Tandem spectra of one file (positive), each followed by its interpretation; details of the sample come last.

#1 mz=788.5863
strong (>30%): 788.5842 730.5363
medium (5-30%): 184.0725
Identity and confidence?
Tentative composition C42H83N3O8P+. Estimated probability 0.58. tR 5.6 min.
Peak formulas, by exact mass: 788.5842 C42H83N3O8P+ (precursor); 730.5363 C40H77NO8P+ loss of C2H6N2
Possible structures for C42H82N3O8P [M+H]+ (probability): CCCCCCCCCCCCCCCC(=O)OCC(COP(=O)([O-])OCC[N+](C)(C)C)OC(=O)CCCCCCCCCCCCC1(CCCC)N=N1, p=14%; CCCCCCCCCCCCCCCCCC(=O)OCC(COP(=O)([O-])OCC[N+](C)(C)C)OC(=O)CCCCCCCCCCC1(CCCC)N=N1, p=5%; CCCCCCCCCCCCCCCCCC(=O)OCC(COP(=O)([O-])OCC[N+](C)(C)C)OC(=O)CCCCC1(CCCCCCCCCC)N=N1, p=3%; none of these, p=78%

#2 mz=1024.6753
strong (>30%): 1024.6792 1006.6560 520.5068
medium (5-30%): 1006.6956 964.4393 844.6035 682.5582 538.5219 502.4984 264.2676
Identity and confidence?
The ion is C52H98NO18+. This scan alone may not settle the call. tR 5.6 min.

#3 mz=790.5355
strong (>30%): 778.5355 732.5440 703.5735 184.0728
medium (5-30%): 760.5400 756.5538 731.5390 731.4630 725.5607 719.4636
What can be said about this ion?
Tentative composition C45H77NO8P+. This spectrum alone may not be enough to confirm it. tR 5.7 min.

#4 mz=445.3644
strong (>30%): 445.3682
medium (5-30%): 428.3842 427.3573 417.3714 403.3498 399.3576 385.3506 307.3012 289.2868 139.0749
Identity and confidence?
The ion is C29H49O3+. This scan alone may not settle the call. Estimated probability 0.90. tR 5.7 min.
Peak formulas, by exact mass: 445.3682 C29H49O3+ (precursor); 427.3573 C29H47O2+ loss of H2O; 417.3714 C28H49O2+ loss of CO; 307.3012 C21H39O+; 289.2868 C21H37+; 139.0749 C8H11O2+
Possible structures for C29H48O3 [M+H]+ (probability): CC(=O)Oc1cc(C)c2c(c1)CCC(C)(CCCC(C)CCCC(C)CCCC(C)C)O2, p=8%; CC(=CCC1=C(C)C(=O)C2(C)OC2(C)C1=O)CCCC(C)CCCC(C)CCCC(C)C, p=3%; none of these, p=89%

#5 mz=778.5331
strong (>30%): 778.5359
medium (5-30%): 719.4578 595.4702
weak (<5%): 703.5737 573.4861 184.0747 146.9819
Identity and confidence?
Tentative composition C42H78NNaO8P+. Likely class: Glycerophospholipids. Estimated probability 0.51. tR 5.8 min.
Peak formulas, by exact mass: 778.5359 C42H78NNaO8P+ (precursor); 719.4578 C39H69NaO8P+ loss of C3H9N; 146.9819 C2H5NaO4P+

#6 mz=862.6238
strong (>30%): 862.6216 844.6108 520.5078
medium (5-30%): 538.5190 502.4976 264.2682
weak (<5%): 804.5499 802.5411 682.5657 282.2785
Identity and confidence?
Tentatively the lipid Hex2Cer 34:1;O2 (C46H87NO13, [M+H]+). Estimated probability 0.67. tR 5.8 min.
Peak formulas, by exact mass: 862.6216 C46H88NO13+ (precursor); 844.6108 C46H86NO12+ loss of H2O; 804.5499 C42H78NO13+ loss of C4H10; 682.5657 C40H76NO7+; 538.5190 C34H68NO3+; 520.5078 C34H66NO2+; 502.4976 C34H64NO+; 264.2682 C18H34N+

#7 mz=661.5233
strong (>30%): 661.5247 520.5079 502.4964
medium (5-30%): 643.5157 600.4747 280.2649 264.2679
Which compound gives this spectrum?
Probably PE-Cer 34:1;O2, C36H73N2O6P, as [M+H]+. Estimated probability 0.73. tR 5.9 min.
Peak formulas, by exact mass: 661.5247 C36H74N2O6P+ (precursor); 643.5157 C36H72N2O5P+ loss of H2O; 600.4747 C34H67NO5P+ loss of C2H7NO; 520.5079 C34H66NO2+; 502.4964 C34H64NO+; 280.2649 C18H34NO+; 264.2679 C18H34N+

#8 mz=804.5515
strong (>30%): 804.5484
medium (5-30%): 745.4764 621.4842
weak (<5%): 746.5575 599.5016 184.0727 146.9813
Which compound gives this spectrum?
Likely formula C44H80NO8P ([M+Na]+, ion C44H80NNaO8P+). Likely class: Glycerophospholipids. Estimated probability 0.74. tR 6.0 min.
Peak formulas, by exact mass: 804.5484 C44H80NNaO8P+ (precursor); 745.4764 C41H71NaO8P+ loss of C3H9N; 146.9813 C2H5NaO4P+

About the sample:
Organism or sample type: Homo sapiens
Method: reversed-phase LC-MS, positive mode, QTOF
Material: plasma
Treatment: rest
Clinical group: healthy control
Study: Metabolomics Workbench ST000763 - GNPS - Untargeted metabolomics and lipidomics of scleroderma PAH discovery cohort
